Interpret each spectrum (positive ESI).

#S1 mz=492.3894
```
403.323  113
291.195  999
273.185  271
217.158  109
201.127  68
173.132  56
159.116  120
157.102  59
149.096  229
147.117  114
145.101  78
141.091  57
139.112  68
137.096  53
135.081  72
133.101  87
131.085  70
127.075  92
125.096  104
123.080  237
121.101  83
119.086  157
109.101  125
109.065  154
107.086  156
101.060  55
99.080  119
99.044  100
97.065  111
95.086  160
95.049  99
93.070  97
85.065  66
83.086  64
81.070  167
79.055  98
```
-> Ion formula probably C26H54NO7+. This ion alone may not settle the call. Retention time: 5.8 min.
Annotated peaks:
217.158 C15H21O+
201.127 C14H17O+
173.132 C13H17+
159.116 C12H15+
157.102 C12H13+
149.096 C10H13O+
147.117 C11H15+
145.101 C11H13+
141.091 C8H13O2+
139.112 C9H15O+
137.096 C9H13O+
135.081 C9H11O+
133.101 C10H13+
131.085 C10H11+
127.075 C7H11O2+
125.096 C8H13O+
123.080 C8H11O+
121.101 C9H13+
119.086 C9H11+
109.101 C8H13+
109.065 C7H9O+
107.086 C8H11+
101.060 C5H9O2+
99.080 C6H11O+
99.044 C5H7O2+
97.065 C6H9O+
95.086 C7H11+
95.049 C6H7O+
93.070 C7H9+
85.065 C5H9O+
83.086 C6H11+
81.070 C6H9+
79.055 C6H7+

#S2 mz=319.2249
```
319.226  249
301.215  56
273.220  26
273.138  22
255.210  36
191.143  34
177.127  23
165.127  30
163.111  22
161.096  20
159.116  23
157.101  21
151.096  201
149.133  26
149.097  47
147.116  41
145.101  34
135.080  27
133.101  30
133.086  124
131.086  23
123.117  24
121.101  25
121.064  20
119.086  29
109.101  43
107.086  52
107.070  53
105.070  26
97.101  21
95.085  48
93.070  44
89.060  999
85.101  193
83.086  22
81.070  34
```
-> Ion formula probably C18H32NaO3+. This scan alone may not settle the call. Retention time: 5.9 min.
Annotated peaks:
319.226 C18H32NaO3+ precursor
149.097 C10H13O+ loss of C8H19NaO2
147.116 C11H15+ loss of C7H17NaO3
109.101 C8H13+
107.086 C8H11+
107.070 C4H11O3+
95.085 C7H11+
93.070 C7H9+
85.101 C6H13+

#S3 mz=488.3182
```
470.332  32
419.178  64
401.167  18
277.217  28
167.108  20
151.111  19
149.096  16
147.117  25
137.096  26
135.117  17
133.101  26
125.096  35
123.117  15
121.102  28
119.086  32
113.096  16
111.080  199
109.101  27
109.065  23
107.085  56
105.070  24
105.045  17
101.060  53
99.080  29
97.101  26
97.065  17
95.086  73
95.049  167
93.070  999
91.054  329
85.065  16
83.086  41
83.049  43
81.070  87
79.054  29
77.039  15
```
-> Small ions: 111.080 C7H11O+, 107.085 C8H11+, 101.060 C5H9O2+, 95.086 C7H11+, 95.049 C6H7O+, 93.070 C7H9+, 91.054 C7H7+, 81.070 C6H9+. Often a marker: 91.054 (benzyl or tropylium); isomers are possible. Ranked ion formulas (unconfirmed): C29H46NO3S+ (92% of fragment height). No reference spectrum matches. Retention time: 5.8 min.

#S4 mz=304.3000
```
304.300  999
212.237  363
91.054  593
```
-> Benzododecinium, CCCCCCCCCCCC[N+](C)(C)Cc1ccccc1 or a close isomer (C21H38N, [M]+). Retention time: 5.8 min.
Chance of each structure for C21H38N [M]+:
Benzododecinium, CCCCCCCCCCCC[N+](C)(C)Cc1ccccc1: 0.97
other: 0.03
Annotated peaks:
304.300 C21H38N+ precursor
212.237 C14H30N+ loss of C7H8
91.054 C7H7+

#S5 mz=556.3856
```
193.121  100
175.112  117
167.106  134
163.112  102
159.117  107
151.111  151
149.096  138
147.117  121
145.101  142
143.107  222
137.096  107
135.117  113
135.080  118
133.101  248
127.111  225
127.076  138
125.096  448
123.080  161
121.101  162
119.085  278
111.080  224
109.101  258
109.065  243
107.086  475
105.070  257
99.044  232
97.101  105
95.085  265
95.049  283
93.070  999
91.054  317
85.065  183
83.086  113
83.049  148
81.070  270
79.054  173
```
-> Ion formula probably C30H54NO8+. This ion alone may not settle the call. Retention time: 5.8 min.
Annotated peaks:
175.112 C12H15O+
167.106 C10H15O2+
163.112 C11H15O+
159.117 C12H15+
151.111 C10H15O+
149.096 C10H13O+
147.117 C11H15+
145.101 C11H13+
143.107 C8H15O2+
137.096 C9H13O+
135.117 C10H15+
135.080 C9H11O+
133.101 C10H13+
127.111 C8H15O+
127.076 C7H11O2+
125.096 C8H13O+
123.080 C8H11O+
121.101 C9H13+
119.085 C9H11+
111.080 C7H11O+
109.101 C8H13+
109.065 C7H9O+
107.086 C8H11+
105.070 C8H9+
99.044 C5H7O2+
97.101 C7H13+
95.085 C7H11+
95.049 C6H7O+
93.070 C7H9+
91.054 C7H7+
85.065 C5H9O+
83.086 C6H11+
83.049 C5H7O+
81.070 C6H9+
79.054 C6H7+

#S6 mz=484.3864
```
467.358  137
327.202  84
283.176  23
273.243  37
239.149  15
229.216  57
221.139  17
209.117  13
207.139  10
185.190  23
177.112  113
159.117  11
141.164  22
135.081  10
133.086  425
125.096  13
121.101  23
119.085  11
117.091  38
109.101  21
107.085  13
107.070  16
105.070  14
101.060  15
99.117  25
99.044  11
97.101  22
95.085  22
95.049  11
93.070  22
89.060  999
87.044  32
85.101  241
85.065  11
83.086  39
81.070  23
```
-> Tentatively CCCCCCCCCCOCCOCCOCCOCCOCCOCCOCCO or a related isomer (C24H50O8, [M+NH4]+). Retention time: 5.9 min.
Chance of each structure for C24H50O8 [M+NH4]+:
CCCCCCCCCCOCCOCCOCCOCCOCCOCCOCCO: 0.50
other: 0.50
Annotated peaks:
467.358 C24H51O8+ loss of NH3
327.202 C14H31O8+ loss of C10H23N
229.216 C14H29O2+
177.112 C8H17O4+
133.086 C6H13O3+
89.060 C4H9O2+
85.101 C6H13+

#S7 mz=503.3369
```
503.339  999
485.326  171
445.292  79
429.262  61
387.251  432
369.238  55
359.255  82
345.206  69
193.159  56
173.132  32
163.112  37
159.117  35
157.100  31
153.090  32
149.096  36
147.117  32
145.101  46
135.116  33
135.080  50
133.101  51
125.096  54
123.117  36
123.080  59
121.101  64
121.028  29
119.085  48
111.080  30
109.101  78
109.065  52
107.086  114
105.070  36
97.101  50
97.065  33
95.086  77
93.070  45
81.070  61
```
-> Ion formula probably C30H47O6+. This scan alone may not settle the call. Retention time: 5.7 min.
Annotated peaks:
503.339 C30H47O6+ precursor
485.326 C30H45O5+ loss of H2O
429.262 C26H37O5+ loss of C4H10O
345.206 C21H29O4+ loss of C9H18O2
193.159 C13H21O+
173.132 C13H17+
163.112 C11H15O+
159.117 C12H15+
157.100 C12H13+
153.090 C9H13O2+
149.096 C10H13O+
147.117 C11H15+
145.101 C11H13+
135.116 C10H15+
135.080 C9H11O+
133.101 C10H13+
125.096 C8H13O+
123.117 C9H15+
123.080 C8H11O+
121.101 C9H13+
121.028 C7H5O2+
119.085 C9H11+
111.080 C7H11O+
109.101 C8H13+
109.065 C7H9O+
107.086 C8H11+
105.070 C8H9+
97.101 C7H13+
97.065 C6H9O+
95.086 C7H11+
93.070 C7H9+
81.070 C6H9+

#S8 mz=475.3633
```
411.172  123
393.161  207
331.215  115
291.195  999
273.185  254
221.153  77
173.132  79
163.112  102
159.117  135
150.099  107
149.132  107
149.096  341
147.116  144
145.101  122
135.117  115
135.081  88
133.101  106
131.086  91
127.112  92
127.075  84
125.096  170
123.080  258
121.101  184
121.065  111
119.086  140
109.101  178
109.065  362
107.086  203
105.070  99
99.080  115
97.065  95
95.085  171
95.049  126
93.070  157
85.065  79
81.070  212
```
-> Small ions: 173.132 C13H17+, 163.112 C11H15O+, 159.117 C12H15+, 149.132 C11H17+, 149.096 C10H13O+, 147.116 C11H15+, 145.101 C11H13+, 135.117 C10H15+, 135.081 C9H11O+, 133.101 C10H13+, 131.086 C10H11+, 127.112 C8H15O+, 127.075 C7H11O2+, 125.096 C8H13O+, 123.080 C8H11O+, 121.101 C9H13+, 121.065 C8H9O+, 119.086 C9H11+, 109.101 C8H13+, 109.065 C7H9O+, 107.086 C8H11+, 105.070 C8H9+, 99.080 C6H11O+, 97.065 C6H9O+, 95.085 C7H11+, 95.049 C6H7O+, 93.070 C7H9+, 85.065 C5H9O+, 81.070 C6H9+. Ranked ion formulas (unconfirmed): C26H51O7+ (71% of fragment height); C27H47N4O3+ (91% of fragment height). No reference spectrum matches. Retention time: 5.9 min.

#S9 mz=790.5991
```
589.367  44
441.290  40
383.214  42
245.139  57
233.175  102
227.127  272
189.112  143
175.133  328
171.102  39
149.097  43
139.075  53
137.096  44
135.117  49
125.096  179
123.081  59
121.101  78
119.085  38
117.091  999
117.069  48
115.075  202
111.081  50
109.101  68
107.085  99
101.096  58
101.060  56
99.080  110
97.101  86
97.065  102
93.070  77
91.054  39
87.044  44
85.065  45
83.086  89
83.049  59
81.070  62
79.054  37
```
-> Small ions: 123.081 C8H11O+, 121.101 C9H13+, 117.091 C6H13O2+, 115.075 C6H11O2+, 111.081 C7H11O+, 109.101 C8H13+, 107.085 C8H11+, 101.096 C6H13O+, 101.060 C5H9O2+, 99.080 C6H11O+, 97.101 C7H13+, 97.065 C6H9O+, 93.070 C7H9+, 83.086 C6H11+, 83.049 C5H7O+, 81.070 C6H9+. No confident formula. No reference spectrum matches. Retention time: 5.8 min.

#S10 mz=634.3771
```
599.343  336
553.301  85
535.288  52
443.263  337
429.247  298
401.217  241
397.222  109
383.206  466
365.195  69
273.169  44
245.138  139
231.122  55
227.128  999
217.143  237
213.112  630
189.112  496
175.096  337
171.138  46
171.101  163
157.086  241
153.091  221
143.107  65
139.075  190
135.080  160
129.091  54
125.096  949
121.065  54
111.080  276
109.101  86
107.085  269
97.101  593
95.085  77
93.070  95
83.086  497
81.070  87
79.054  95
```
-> Ion C31H56NO12+, likely [M+NH4]+ of C31H52O12; structure open. Retention time: 5.8 min.
Annotated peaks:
599.343 C31H51O11+ loss of H2O + NH3
553.301 C29H45O10+ loss of C2H11NO2
535.288 C29H43O9+ loss of C2H13NO3
443.263 C23H39O8+ loss of C8H17NO4
429.247 C22H37O8+
401.217 C20H33O8+
397.222 C21H33O7+
383.206 C20H31O7+
273.169 C14H25O5+
245.138 C12H21O5+
231.122 C11H19O5+
227.128 C12H19O4+
217.143 C11H21O4+
213.112 C11H17O4+
189.112 C9H17O4+
175.096 C8H15O4+
171.138 C10H19O2+
171.101 C9H15O3+
157.086 C8H13O3+
153.091 C9H13O2+
143.107 C8H15O2+
139.075 C8H11O2+
135.080 C9H11O+
129.091 C7H13O2+
125.096 C8H13O+
121.065 C8H9O+
111.080 C7H11O+
109.101 C8H13+
107.085 C8H11+
97.101 C7H13+
95.085 C7H11+
93.070 C7H9+
83.086 C6H11+
81.070 C6H9+
79.054 C6H7+

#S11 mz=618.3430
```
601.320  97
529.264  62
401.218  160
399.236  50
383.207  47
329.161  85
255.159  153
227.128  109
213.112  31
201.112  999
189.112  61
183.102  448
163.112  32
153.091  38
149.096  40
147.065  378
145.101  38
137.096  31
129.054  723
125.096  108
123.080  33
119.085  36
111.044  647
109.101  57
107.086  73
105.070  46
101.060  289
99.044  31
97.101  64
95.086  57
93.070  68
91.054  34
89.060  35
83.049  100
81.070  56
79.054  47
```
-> Ranked ion formulas (unconfirmed): C37H48NO7+ (93% of fragment height). Under C37H48NO7+: fragment formulas: 383.207 C20H31O7+, 255.159 C14H23O4+, 227.128 C12H19O4+, 201.112 C10H17O4+, 189.112 C9H17O4+, 183.102 C10H15O3+, 149.096 C10H13O+, 147.065 C6H11O4+, 129.054 C6H9O3+, 125.096 C8H13O+, 111.044 C6H7O2+, 109.101 C8H13+, 107.086 C8H11+, 105.070 C8H9+, 101.060 C5H9O2+, 97.101 C7H13+, 95.086 C7H11+, 93.070 C7H9+, 83.049 C5H7O+, 81.070 C6H9+, 79.054 C6H7+. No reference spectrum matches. Retention time: 5.9 min.

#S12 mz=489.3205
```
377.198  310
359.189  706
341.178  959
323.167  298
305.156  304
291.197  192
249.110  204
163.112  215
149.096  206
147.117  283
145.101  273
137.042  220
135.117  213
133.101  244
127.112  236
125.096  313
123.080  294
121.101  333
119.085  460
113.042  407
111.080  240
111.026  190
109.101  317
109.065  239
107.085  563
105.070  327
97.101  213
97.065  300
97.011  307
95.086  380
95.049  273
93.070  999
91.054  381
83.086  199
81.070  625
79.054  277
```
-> Small ions: 163.112 C11H15O+, 147.117 C11H15+, 145.101 C11H13+, 135.117 C10H15+, 133.101 C10H13+, 127.112 C8H15O+, 125.096 C8H13O+, 121.101 C9H13+, 119.085 C9H11+, 111.080 C7H11O+, 109.101 C8H13+, 109.065 C7H9O+, 107.085 C8H11+, 105.070 C8H9+, 97.101 C7H13+, 97.065 C6H9O+, 95.086 C7H11+, 95.049 C6H7O+, 93.070 C7H9+, 91.054 C7H7+, 83.086 C6H11+, 81.070 C6H9+, 79.054 C6H7+. Often a marker: 91.054 (benzyl or tropylium); isomers are possible. No confident formula. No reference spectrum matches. Retention time: 5.9 min.

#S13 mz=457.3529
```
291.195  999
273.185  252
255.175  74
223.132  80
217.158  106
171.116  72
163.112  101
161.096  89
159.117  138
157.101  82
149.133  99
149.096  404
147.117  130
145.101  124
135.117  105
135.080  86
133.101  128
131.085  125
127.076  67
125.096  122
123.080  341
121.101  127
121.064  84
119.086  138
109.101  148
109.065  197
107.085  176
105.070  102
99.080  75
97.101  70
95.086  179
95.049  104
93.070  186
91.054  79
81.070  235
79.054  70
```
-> Small ions: 171.116 C13H15+, 163.112 C11H15O+, 159.117 C12H15+, 157.101 C12H13+, 149.133 C11H17+, 149.096 C10H13O+, 147.117 C11H15+, 145.101 C11H13+, 135.117 C10H15+, 133.101 C10H13+, 131.085 C10H11+, 127.076 C7H11O2+, 125.096 C8H13O+, 123.080 C8H11O+, 121.101 C9H13+, 119.086 C9H11+, 109.101 C8H13+, 109.065 C7H9O+, 107.085 C8H11+, 105.070 C8H9+, 99.080 C6H11O+, 97.101 C7H13+, 95.086 C7H11+, 95.049 C6H7O+, 93.070 C7H9+, 91.054 C7H7+, 81.070 C6H9+, 79.054 C6H7+. Ranked ion formulas (unconfirmed): C26H49O6+ (83% of fragment height). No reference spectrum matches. Retention time: 5.8 min.

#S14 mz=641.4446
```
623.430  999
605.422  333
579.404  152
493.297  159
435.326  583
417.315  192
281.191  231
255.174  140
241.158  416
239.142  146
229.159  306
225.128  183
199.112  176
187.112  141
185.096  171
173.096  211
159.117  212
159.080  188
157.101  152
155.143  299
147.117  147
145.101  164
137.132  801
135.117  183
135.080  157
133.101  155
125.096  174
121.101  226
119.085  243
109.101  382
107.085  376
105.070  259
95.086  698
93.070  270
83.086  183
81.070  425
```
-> Losses from the precursor: 2 H2O to 605.422. Small ions: 159.117 C12H15+, 157.101 C12H13+, 155.143 C10H19O+, 147.117 C11H15+, 145.101 C11H13+, 137.132 C10H17+, 135.117 C10H15+, 135.080 C9H11O+, 133.101 C10H13+, 125.096 C8H13O+, 121.101 C9H13+, 119.085 C9H11+, 109.101 C8H13+, 107.085 C8H11+, 105.070 C8H9+, 95.086 C7H11+, 93.070 C7H9+, 83.086 C6H11+, 81.070 C6H9+. Ranked ion formulas (unconfirmed): C40H57N4O3+ (100% of fragment height). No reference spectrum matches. Retention time: 5.9 min.

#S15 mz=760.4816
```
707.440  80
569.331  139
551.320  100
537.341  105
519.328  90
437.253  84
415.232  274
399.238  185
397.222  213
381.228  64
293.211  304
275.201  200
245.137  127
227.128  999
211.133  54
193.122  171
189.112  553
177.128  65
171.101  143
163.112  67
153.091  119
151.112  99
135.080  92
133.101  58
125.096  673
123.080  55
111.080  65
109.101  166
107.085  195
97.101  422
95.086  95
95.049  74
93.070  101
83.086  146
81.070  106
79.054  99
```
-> Ion C39H70NO13+, likely [M+NH4]+ of C39H66O13; structure open. Retention time: 5.8 min.
Annotated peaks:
569.331 C30H49O10+ loss of C9H21NO3
537.341 C30H49O8+
437.253 C24H37O7+
415.232 C21H35O8+
399.238 C21H35O7+
397.222 C21H33O7+
381.228 C21H33O6+
293.211 C18H29O3+
275.201 C18H27O2+
245.137 C12H21O5+
227.128 C12H19O4+
211.133 C12H19O3+
193.122 C12H17O2+
189.112 C9H17O4+
177.128 C12H17O+
171.101 C9H15O3+
163.112 C11H15O+
153.091 C9H13O2+
151.112 C10H15O+
135.080 C9H11O+
133.101 C10H13+
125.096 C8H13O+
123.080 C8H11O+
111.080 C7H11O+
109.101 C8H13+
107.085 C8H11+
97.101 C7H13+
95.086 C7H11+
95.049 C6H7O+
93.070 C7H9+
83.086 C6H11+
81.070 C6H9+
79.054 C6H7+

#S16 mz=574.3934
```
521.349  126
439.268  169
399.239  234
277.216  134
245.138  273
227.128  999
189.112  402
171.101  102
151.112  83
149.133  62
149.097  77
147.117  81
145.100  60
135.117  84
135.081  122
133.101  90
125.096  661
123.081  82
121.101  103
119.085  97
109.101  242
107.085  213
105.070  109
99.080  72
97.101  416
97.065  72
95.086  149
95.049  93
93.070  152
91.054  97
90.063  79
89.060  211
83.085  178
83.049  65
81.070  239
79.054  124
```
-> Small ions: 171.101 C9H15O3+, 151.112 C10H15O+, 149.133 C11H17+, 149.097 C10H13O+, 147.117 C11H15+, 135.117 C10H15+, 135.081 C9H11O+, 133.101 C10H13+, 125.096 C8H13O+, 123.081 C8H11O+, 121.101 C9H13+, 119.085 C9H11+, 109.101 C8H13+, 107.085 C8H11+, 105.070 C8H9+, 99.080 C6H11O+, 97.101 C7H13+, 97.065 C6H9O+, 95.086 C7H11+, 95.049 C6H7O+, 93.070 C7H9+, 91.054 C7H7+, 89.060 C4H9O2+, 83.085 C6H11+, 83.049 C5H7O+, 81.070 C6H9+, 79.054 C6H7+. Often a marker: 89.060 (polyethylene glycol unit); isomers are possible. Ranked ion formulas (unconfirmed): C30H56NO9+ (96% of fragment height). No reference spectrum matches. Retention time: 5.9 min.

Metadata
Study organism: Homo sapiens
Mass spectrometer: Q Exactive
Preparation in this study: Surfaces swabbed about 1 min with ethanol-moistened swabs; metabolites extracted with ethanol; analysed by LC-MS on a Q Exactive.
Extract: ethanol
Setting: house
Material: surface swab
Dataset: Homechem LCMS data
Keywords: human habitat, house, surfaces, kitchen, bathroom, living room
